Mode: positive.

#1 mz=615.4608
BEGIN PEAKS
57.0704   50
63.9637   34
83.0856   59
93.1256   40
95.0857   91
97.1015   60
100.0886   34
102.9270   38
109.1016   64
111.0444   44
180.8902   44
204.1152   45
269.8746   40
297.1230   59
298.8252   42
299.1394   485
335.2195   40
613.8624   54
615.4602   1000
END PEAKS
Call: Low-mass fragments fit 111.0444 C6H7O2+, 109.1016 C8H13+, 97.1015 C7H13+, 95.0857 C7H11+, 83.0856 C6H11+, 57.0704 C4H9+. No formula scored well. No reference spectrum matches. Eluted at 6.0 min.

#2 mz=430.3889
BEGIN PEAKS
57.0703   49 C4H9+
69.0702   28
71.0858   29
83.0858   22
95.0858   24
116.8959   21
122.9013   21
134.9054   20
161.1335   29
167.0706   31
171.2123   22
206.0573   22
294.7645   23
311.2948   1000 C20H39O2+
312.2977   206
341.6831   24
405.7930   23
408.9112   26
430.3893   258 C25H52NO4+ precursor
END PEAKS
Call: Tentatively bis(2-hydroxyethyl)-methyl-(2-octadecanoyloxyethyl)azanium, CCCCCCCCCCCCCCCCCC(=O)OCC[N+](C)(CCO)CCO or a related isomer (C25H52NO4, [M]+). (p = 0.59). Eluted at 6.7 min.
Possible structures (probability): bis(2-hydroxyethyl)-methyl-(2-octadecanoyloxyethyl)azanium, CCCCCCCCCCCCCCCCCC(=O)OCC[N+](C)(CCO)CCO as [M]+, p=59%; 2-(2-prop-2-enoxyethoxy)ethyl octadecanoate, C=CCOCCOCCOC(=O)CCCCCCCCCCCCCCCCC as [M+NH4]+, p=4%; 2-[2-[2-(methylamino)ethoxy]ethoxy]ethyl octadecanoate, CCCCCCCCCCCCCCCCCC(=O)OCCOCCOCCNC as [M+H]+, p=3%; something else, p=34%

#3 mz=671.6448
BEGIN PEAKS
55.0547   189 C4H7+
57.0704   190 C4H9+
67.0546   442 C5H7+
69.0702   496 C5H9+
71.0859   145 C5H11+
81.0701   773 C6H9+
83.0857   583 C6H11+
93.0701   167 C7H9+
95.0856   1000 C7H11+
97.1013   412 C7H13+
100.0758   137 C5H10NO+
107.0857   198 C8H11+
109.1014   574 C8H13+
111.1170   210 C8H15+
114.0916   134 C6H12NO+
119.0858   147 C9H11+
121.1015   263 C9H13+
123.1171   336 C9H15+
133.1016   125 C10H13+
135.1172   245 C10H15+
137.1329   172 C10H17+
149.1328   190 C11H17+
161.1324   118 C12H17+
299.1391   229
301.2893   282 C22H37+
319.2998   796 C22H39O+
320.3026   191
336.3263   279 C22H42NO+
END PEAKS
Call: Tentatively the lipid FA 22:2 amide (C22H41NO, [2M+H]+). This ion alone may not settle the call. (p = 0.53). Eluted at 5.9 min.

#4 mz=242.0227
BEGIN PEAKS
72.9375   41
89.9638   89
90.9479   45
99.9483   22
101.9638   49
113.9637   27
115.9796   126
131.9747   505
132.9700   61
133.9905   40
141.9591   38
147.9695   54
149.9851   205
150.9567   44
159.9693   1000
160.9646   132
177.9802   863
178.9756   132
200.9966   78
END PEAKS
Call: Reads as inorganic or metal-containing ion. (p = 0.80). Eluted at 7.9 min.

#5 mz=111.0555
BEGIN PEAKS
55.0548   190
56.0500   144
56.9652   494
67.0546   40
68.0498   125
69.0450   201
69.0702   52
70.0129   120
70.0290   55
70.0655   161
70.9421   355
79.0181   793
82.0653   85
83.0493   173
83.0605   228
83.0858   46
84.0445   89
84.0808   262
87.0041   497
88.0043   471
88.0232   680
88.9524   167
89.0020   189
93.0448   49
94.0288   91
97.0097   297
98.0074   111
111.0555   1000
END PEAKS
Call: C5H7N2O+; most likely C5H6N2O as [M+H]+. No structure assigned. Eluted at 8.5 min.

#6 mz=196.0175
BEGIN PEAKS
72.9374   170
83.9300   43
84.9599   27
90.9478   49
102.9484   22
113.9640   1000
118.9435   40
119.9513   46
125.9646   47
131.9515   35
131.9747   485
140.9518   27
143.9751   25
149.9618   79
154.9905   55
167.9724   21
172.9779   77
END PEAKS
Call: Reads as inorganic or metal-containing ion. (p = 0.80). Eluted at 7.8 min.

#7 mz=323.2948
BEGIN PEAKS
55.0547   29
57.0703   123 C4H9+
69.0702   113 C5H9+
71.0495   33
71.0859   129 C5H11+
77.9198   25
78.0039   21
81.0700   99 C6H9+
83.0730   33
83.0857   100 C6H11+
85.1012   27
95.0856   91 C7H11+
97.1013   50 C7H13+
99.0442   97 C5H7O2+
99.0806   29
100.0758   136
109.1014   34
111.1169   38
113.0599   1000 C6H9O2+
114.0632   47
127.0757   110 C7H11O2+
131.9561   25
138.8559   23
168.8008   24
173.2097   26
201.9865   26
233.2299   23
323.2940   53 C21H39O2+ precursor
END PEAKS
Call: C21H39O2+; most likely C21H38O2 as [M+H]+. No structure assigned. (p = 0.82). Eluted at 6.1 min.

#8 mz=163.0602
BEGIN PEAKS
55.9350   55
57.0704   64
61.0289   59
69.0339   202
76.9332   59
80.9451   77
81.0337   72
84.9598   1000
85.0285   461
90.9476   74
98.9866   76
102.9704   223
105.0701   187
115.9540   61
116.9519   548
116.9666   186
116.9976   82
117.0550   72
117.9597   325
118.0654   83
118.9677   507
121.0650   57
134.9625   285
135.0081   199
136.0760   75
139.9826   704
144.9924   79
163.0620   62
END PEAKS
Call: Tentative composition C6H11O5+. Much of the strong signal is not assigned to this ion. Eluted at 8.5 min.

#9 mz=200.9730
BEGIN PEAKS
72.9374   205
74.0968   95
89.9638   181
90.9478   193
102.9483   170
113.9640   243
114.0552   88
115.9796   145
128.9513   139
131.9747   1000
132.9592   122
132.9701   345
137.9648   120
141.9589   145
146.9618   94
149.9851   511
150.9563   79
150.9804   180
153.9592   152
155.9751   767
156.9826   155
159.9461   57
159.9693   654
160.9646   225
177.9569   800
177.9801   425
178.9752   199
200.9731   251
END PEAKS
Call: Reads as iron adduct ion (FeC5H7NO4+). (p = 0.97). Eluted at 8.2 min.

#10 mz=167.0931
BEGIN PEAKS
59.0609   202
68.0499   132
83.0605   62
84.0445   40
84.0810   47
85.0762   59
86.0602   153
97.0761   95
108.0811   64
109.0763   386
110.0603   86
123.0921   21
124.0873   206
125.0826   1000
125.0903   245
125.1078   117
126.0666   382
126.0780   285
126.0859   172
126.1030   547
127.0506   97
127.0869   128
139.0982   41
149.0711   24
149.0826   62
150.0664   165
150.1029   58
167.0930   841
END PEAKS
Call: Neutral losses: NH3 to 150.0664, C2H2O to 125.0826, HNCO to 124.0873. Low-mass fragments fit 149.0826 C7H9N4+, 126.0666 C5H8N3O+, 125.0826 C5H9N4+, 124.0873 C6H10N3+, 110.0603 C6H8NO+, 109.0763 C6H9N2+, 108.0811 C7H10N+, 97.0761 C5H9N2+, 86.0602 C4H8NO+, 85.0762 C4H9N2+, 83.0605 C4H7N2+, 68.0499 C4H6N+, 59.0609 C2H7N2+. No formula scored well. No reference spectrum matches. Eluted at 7.3 min.

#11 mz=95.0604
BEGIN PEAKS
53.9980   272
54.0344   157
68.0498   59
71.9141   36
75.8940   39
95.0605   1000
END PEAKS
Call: Composition C5H7N2+; not identified further. Eluted at 6.4 min.

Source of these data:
Organism: Mus musculus
Acquired on: Q Exactive
Study design: Plasma from mice raised for 10 weeks under normal oxygen, intermittent hypoxia or intermittent hypercapnia, as a model of obstructive sleep apnea.
This injection: material: blood plasma; time: 10 weeks
Project: 2018 Mouse intermittent hypoxia (IH) - Blood plasma
MassIVE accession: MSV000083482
